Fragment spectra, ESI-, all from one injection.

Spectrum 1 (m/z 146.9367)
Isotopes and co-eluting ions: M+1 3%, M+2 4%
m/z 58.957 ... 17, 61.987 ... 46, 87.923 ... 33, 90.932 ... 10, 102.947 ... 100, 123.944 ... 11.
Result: Likely inorganic or metal-containing ion. tR 14.1 min. Energy setting: 30.

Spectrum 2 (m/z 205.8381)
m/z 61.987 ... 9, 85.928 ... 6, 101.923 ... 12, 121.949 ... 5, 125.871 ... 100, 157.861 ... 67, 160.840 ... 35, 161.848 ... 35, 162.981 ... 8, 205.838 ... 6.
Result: Likely inorganic or metal-containing ion. tR 14.1 min. Energy setting: 30.

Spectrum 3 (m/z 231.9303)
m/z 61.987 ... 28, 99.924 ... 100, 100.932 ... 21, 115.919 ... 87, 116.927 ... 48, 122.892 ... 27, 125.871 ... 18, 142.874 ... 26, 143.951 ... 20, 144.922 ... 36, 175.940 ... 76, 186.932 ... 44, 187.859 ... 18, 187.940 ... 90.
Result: Likely inorganic or metal-containing ion. tR 14.2 min. Energy setting: 30.

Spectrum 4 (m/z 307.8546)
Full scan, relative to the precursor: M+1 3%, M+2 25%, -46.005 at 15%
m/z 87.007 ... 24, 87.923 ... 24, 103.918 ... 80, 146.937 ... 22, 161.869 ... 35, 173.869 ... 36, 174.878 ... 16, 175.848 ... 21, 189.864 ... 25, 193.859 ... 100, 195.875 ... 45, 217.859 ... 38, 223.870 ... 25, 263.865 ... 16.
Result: Likely inorganic or metal-containing ion. tR 14.2 min. Energy setting: 30.

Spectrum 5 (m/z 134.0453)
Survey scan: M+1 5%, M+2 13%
m/z 92.024 ... 14, 107.034 ... 17 = C3H7O4- (HCN lost), 134.045 ... 100 = precursor.
Result: Composition C4H8NO4-; not identified further. A better scan would help confirm this. tR 14.2 min. Energy setting: 30.

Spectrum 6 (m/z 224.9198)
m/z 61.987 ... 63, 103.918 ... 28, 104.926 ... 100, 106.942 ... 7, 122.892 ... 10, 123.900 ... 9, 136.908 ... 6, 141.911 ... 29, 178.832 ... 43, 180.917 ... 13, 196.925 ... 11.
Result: Likely inorganic or metal-containing ion. The spectrum may be mixed. tR 14.2 min. Energy setting: 30.

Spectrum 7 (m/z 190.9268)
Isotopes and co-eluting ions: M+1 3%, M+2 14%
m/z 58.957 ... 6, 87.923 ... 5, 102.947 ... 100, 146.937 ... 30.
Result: Likely inorganic or metal-containing ion. tR 14.2 min. Energy setting: 30.

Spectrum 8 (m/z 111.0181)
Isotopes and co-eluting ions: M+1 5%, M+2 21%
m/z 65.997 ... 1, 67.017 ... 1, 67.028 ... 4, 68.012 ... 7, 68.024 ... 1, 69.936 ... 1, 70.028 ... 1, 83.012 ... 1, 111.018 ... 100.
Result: Mass differences fit HNCO to 68.012, CO2 to 67.028, CH3NO to 65.997. tR 14.2 min. Energy setting: 30.

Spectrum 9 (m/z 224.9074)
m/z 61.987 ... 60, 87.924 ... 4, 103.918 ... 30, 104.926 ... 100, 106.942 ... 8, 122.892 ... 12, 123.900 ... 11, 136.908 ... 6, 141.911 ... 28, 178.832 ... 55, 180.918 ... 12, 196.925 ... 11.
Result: Likely inorganic or metal-containing ion. The spectrum may be mixed. tR 14.2 min. Energy setting: 30.

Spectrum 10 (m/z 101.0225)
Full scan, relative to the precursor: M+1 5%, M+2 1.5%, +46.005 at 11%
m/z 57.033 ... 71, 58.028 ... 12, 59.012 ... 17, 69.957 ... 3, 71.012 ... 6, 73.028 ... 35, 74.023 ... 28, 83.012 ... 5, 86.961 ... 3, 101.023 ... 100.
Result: Mass differences fit CO to 73.028, C2H2O to 59.012, CO2 to 57.033. tR 14.2 min. Energy setting: 30.

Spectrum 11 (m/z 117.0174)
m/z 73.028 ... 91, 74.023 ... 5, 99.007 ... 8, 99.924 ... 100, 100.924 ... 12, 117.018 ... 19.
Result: Likely inorganic or metal-containing ion. The spectrum may be mixed. tR 14.2 min. Energy setting: 30.

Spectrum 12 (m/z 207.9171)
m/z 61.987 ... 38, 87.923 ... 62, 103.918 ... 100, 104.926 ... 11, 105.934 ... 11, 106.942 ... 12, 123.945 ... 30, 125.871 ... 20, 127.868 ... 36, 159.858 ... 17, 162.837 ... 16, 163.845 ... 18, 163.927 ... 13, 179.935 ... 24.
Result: Likely inorganic or metal-containing ion. A better scan would help confirm this. The spectrum may be mixed. tR 14.2 min. Energy setting: 30.

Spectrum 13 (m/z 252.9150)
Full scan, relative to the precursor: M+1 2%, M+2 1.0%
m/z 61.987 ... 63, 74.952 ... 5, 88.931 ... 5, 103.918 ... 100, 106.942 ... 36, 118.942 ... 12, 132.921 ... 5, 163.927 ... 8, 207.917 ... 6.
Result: Likely inorganic or metal-containing ion. tR 14.2 min. Energy setting: 30.

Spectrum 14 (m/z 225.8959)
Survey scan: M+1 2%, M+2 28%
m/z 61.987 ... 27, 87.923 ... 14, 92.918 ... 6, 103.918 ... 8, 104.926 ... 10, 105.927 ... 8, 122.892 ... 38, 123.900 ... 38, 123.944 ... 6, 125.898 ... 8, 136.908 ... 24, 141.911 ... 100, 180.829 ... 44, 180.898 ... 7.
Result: Likely inorganic or metal-containing ion. tR 14.2 min. Energy setting: 30.

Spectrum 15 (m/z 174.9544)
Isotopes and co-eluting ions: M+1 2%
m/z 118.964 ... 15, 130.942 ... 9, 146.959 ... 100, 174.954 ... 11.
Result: Reads as calcium adduct ion (CaC3H3O6-). tR 14.2 min. Energy setting: 30.

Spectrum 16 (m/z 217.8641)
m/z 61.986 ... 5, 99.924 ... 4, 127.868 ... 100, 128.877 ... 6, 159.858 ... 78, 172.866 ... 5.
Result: Likely inorganic or metal-containing ion. tR 14.2 min. Energy setting: 30.

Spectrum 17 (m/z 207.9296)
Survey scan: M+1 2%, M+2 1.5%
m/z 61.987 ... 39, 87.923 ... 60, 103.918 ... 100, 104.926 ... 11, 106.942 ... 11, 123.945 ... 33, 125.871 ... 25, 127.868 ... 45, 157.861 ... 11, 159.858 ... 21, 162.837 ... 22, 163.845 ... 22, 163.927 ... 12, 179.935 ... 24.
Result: Likely inorganic or metal-containing ion. tR 14.2 min. Energy setting: 30.

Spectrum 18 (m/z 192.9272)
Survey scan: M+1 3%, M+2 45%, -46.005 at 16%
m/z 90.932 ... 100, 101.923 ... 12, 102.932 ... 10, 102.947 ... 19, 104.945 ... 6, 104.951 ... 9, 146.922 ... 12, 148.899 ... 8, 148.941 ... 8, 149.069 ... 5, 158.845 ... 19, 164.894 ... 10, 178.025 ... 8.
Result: Likely inorganic or metal-containing ion. tR 14.2 min. Energy setting: 30.

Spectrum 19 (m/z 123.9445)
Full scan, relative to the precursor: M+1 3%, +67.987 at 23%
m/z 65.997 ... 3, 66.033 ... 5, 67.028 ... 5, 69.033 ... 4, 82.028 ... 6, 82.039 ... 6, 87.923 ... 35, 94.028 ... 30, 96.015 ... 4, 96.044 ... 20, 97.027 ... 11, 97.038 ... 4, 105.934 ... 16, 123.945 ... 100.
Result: Mass differences fit H2O to 105.934, 2 H2O to 87.923. tR 14.2 min. Energy setting: 30.

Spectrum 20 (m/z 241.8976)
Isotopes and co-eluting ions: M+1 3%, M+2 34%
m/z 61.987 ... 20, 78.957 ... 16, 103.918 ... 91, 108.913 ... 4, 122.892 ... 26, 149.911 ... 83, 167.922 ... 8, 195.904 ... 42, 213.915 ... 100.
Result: Likely inorganic or metal-containing ion. tR 14.2 min. Energy setting: 30.

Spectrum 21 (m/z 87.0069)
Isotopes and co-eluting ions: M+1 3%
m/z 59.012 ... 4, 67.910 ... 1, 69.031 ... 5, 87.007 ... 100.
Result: Likely inorganic or metal-containing ion. A better scan would help confirm this. tR 14.2 min. Energy setting: 30.

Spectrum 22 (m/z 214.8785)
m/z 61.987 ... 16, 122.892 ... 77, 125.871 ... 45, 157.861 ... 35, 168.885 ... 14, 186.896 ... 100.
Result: Likely inorganic or metal-containing ion. tR 14.2 min. Energy setting: 30.

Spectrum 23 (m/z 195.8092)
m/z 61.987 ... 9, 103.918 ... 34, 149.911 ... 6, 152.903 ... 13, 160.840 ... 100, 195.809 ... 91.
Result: Likely inorganic or metal-containing ion. tR 14.2 min. Energy setting: 30.

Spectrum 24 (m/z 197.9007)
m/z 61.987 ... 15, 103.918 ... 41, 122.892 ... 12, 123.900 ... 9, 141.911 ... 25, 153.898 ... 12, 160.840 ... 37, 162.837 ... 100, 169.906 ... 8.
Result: Likely inorganic or metal-containing ion. The spectrum may be mixed. tR 14.2 min. Energy setting: 30.

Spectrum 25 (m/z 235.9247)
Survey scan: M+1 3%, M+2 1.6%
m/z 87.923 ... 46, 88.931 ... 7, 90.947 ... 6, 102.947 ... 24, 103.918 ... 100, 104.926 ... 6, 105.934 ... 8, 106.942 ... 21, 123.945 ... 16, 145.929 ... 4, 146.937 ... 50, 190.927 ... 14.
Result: Likely inorganic or metal-containing ion. tR 14.2 min. Energy setting: 30.

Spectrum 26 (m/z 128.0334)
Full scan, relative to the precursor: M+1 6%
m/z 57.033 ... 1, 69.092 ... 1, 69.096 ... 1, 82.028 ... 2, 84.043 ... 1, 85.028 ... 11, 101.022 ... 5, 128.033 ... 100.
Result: Mass differences fit HCN to 101.022, HNCO to 85.028, CH2O2 to 82.028. tR 14.2 min. Energy setting: 30.

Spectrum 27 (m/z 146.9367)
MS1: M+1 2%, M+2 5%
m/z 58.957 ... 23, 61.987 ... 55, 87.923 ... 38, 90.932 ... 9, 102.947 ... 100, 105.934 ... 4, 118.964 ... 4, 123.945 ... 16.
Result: Likely inorganic or metal-containing ion. tR 14.2 min. Energy setting: 30.

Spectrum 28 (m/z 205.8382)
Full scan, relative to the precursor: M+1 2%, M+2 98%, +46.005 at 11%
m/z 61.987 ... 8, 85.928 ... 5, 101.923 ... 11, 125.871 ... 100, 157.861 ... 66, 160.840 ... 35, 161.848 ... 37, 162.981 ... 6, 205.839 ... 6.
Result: Likely inorganic or metal-containing ion. tR 14.2 min. Energy setting: 30.

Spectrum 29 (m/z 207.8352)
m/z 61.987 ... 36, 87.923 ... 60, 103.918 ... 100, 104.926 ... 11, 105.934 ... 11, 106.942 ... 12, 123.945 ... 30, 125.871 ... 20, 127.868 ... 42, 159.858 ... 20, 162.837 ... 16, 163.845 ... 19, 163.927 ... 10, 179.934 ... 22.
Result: Likely inorganic or metal-containing ion. The spectrum may be mixed. tR 14.2 min. Energy setting: 30.

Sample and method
Sample origin: Homo sapiens
Preparation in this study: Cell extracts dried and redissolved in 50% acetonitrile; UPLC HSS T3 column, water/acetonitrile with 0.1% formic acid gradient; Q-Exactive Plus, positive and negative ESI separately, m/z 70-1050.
This injection: treatment: nicotinamide 10 mM for 6 h, then pyruvate deprivation; genotype: wild type (negative control shRNA); time: 72 h pyruvate deprivation; strain: RKO; material: colorectal cancer cells; method: negative mode, HSS T3 reversed phase
Study: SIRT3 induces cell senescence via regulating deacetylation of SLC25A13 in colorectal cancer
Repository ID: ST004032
